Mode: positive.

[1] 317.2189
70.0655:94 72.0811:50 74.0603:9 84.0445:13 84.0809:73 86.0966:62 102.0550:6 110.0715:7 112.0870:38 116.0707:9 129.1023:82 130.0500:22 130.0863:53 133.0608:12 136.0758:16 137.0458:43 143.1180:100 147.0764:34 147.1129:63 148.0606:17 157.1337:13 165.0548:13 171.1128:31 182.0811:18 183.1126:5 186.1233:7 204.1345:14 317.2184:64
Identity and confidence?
Tentatively isoleucylglycyllysine, CCC(C)C(N)C(=O)NCC(=O)NC(CCCCN)C(=O)O or a related isomer (C14H28N4O4, [M+H]+). (p = 0.51). RT = 0.4 min.
Possible structures for C14H28N4O4 [M+H]+ (probability): leucylglycyllysine, CC(C)CC(N)C(=O)NCC(=O)NC(CCCCN)C(=O)O 0.09; isoleucylglycyllysine, CCC(C)C(N)C(=O)NCC(=O)NC(CCCCN)C(=O)O 0.07; glycylisoleucyllysine, CCC(C)C(NC(=O)CN)C(=O)NC(CCCCN)C(=O)O 0.04; other 0.80

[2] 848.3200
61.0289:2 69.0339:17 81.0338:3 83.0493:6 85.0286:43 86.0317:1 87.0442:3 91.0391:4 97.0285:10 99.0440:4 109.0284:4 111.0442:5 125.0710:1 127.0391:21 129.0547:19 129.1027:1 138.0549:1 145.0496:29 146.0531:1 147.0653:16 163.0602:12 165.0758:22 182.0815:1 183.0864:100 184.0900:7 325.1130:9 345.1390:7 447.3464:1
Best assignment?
Low-mass fragments fit 85.0286 C4H5O2+, 69.0339 C4H5O+. RT = 0.4 min

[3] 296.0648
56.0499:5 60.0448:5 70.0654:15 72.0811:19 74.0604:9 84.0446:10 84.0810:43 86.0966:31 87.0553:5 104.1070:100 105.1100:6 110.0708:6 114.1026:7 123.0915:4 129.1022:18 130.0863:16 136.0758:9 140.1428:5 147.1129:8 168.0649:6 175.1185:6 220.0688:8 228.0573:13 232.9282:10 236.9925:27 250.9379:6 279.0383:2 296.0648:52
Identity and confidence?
Losses from the precursor: C3H9N to 236.9925. Fragment formulas: 104.1070 C5H14NO+, 86.0966 C5H12N+, 84.0810 C5H10N+. Likely Glycero-3-phosphocholine, C[N+](C)(C)CCOP(=O)([O-])OCC(O)CO (C8H20NO6P, [M+K]+). (p = 0.75). RT = 0.3 min.
Possible structures for C8H20NO6P [M+K]+ (probability): Glycero-3-phosphocholine, C[N+](C)(C)CCOP(=O)([O-])OCC(O)CO 0.75; other 0.25

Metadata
Organism: Rattus norvegicus
Acquired on: Q Exactive
Sample: material: feces
Dataset: ONR RatStudy
Repository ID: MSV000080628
